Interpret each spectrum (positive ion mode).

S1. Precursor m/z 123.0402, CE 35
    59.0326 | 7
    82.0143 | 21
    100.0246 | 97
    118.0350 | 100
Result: Likely magnesium adduct ion: MgC4H7N2O+. (p = 0.90). Retention time: 21.5 min.

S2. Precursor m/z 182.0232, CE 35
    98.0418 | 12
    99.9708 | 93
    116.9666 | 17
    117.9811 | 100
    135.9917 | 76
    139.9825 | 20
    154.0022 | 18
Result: Likely inorganic or metal-containing ion. (p = 0.80). Retention time: 21.6 min.

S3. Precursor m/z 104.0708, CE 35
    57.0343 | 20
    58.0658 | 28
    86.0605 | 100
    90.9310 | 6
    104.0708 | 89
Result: Main product ions: 86.0605 C4H8NO+, 58.0658 C3H8N+, 57.0343 C3H5O+. [M+H]+ of C4H9NO2; best candidate, uncertain: 3-aminoisobutanoic acid, CC(CN)C(=O)O. (p = 0.62). Retention time: 21.6 min.
Structure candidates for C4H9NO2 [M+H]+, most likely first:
- 3-aminoisobutanoic acid, CC(CN)C(=O)O 0.62
- other 0.38

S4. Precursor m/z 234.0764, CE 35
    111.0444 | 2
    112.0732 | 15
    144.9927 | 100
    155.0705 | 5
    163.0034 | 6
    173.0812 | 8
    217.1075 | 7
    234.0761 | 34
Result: [M+Na]+ of C7H17NO4S; best candidate, uncertain: C[N+](C)(CCO)CCCS(=O)(=O)[O-]. Likely class: Organic sulfonic acids and derivatives. (p = 0.59). Retention time: 21.7 min.
Structure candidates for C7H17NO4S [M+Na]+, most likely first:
- C[N+](C)(CCO)CCCS(=O)(=O)[O-] 0.59
- other 0.41

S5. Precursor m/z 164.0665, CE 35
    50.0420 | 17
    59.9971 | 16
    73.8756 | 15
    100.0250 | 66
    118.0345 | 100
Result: Likely magnesium adduct ion: MgC6H10N3O+. This scan alone may not settle the call. (p = 0.85). Retention time: 21.7 min.

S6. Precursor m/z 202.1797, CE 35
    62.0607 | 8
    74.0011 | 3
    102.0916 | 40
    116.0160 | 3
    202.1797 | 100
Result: Main product ions: 102.0916 C5H12NO+, 62.0607 C2H8NO+. Likely 4-Hydroxy-1-(2-hydroxyethyl)-2,2,6,6-tetramethylpiperidine, CC1(C)CC(O)CC(C)(C)N1CCO (C11H23NO2, [M+H]+). (p = 0.77). Retention time: 21.7 min.
Structure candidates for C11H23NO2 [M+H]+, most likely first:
- 4-Hydroxy-1-(2-hydroxyethyl)-2,2,6,6-tetramethylpiperidine, CC1(C)CC(O)CC(C)(C)N1CCO 0.77
- other 0.23

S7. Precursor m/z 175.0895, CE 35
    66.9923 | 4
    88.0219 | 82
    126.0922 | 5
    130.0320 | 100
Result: Best ion formula, uncertain: C7H15N2OS+. (p = 0.69). Retention time: 21.8 min.

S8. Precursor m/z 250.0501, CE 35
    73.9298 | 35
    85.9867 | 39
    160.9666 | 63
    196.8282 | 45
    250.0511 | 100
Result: The ion is C7H17KNO4S+. Another ion of the same compound would help confirm this. Retention time: 21.8 min.

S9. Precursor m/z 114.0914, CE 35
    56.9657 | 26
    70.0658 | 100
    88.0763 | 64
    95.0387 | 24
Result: Main product ions: 88.0763 C4H10NO+, 70.0658 C4H8N+. The ion is C6H12NO+. (p = 0.98). Retention time: 21.8 min.
Structure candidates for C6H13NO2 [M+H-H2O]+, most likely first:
- 4-(2-Hydroxyethyl)morpholine, OCCN1CCOCC1 0.30
- other 0.70

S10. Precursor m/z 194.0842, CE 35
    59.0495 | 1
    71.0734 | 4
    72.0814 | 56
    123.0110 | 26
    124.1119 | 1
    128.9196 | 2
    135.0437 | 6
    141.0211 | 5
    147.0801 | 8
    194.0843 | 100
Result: Fragments: 123.0110 C3H7O3S+, 72.0814 C4H10N+. Best ion formula, uncertain: C7H16NO3S+. (p = 0.77). Retention time: 21.8 min.

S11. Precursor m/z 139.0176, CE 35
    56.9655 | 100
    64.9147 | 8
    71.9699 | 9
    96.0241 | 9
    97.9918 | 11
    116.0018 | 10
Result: Likely calcium adduct ion: CaC4H7N2O+. This scan alone may not settle the call. (p = 0.90). Retention time: 21.9 min.

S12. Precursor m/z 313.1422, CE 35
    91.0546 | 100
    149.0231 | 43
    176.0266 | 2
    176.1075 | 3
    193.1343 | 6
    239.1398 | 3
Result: Peaks explained: 149.0231 C8H5O3+, 91.0546 C7H7+. Likely Benzyl butyl phthalate, CCCCOC(=O)c1ccccc1C(=O)OCc1ccccc1 or a close isomer (C19H20O4, [M+H]+). (p = 0.86). Retention time: 21.9 min.
Structure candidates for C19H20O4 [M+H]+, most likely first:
- Benzyl butyl phthalate, CCCCOC(=O)c1ccccc1C(=O)OCc1ccccc1 0.86
- other 0.14

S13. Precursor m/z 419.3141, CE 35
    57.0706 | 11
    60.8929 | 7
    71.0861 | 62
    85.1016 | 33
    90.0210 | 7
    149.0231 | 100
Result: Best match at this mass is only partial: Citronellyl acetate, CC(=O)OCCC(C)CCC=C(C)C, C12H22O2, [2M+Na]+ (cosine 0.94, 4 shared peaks). Candidate ion formulas, none certain: C26H43O4+ 0.88. Under C26H43O4+: peaks explained: 149.0231 C8H5O3+, 71.0861 C5H11+. Retention time: 21.9 min.

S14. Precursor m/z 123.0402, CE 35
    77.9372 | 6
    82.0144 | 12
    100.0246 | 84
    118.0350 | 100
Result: Likely magnesium adduct ion: MgC4H7N2O+. (p = 0.90). Retention time: 22.0 min.

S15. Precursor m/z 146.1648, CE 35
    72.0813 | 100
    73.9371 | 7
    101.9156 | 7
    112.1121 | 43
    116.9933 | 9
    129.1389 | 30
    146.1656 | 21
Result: Peaks explained: 129.1389 C7H17N2+, 72.0813 C4H10N+. Likely spermidine, NCCCCNCCCN or a close isomer (C7H19N3, [M+H]+). Likely class: Organonitrogen compounds. (p = 0.89). Retention time: 22.0 min.
Structure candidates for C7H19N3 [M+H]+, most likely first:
- spermidine, NCCCCNCCCN 0.44
- other 0.56

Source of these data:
Source: Mus musculus
MS platform: Thermo Q Exactive Orbitrap
Health: diabetic pregnancy (hyperglycemic)
Treatment: 13C-glucose infusion of dam for 3 hours
Material: fetal heart
Time: embryonic day 10
Genotype: Akita diabetic dam
Run details: chromatography: HILIC; SeQuant ZIC-HILIC (150 x 2.1mm,5um)
Project: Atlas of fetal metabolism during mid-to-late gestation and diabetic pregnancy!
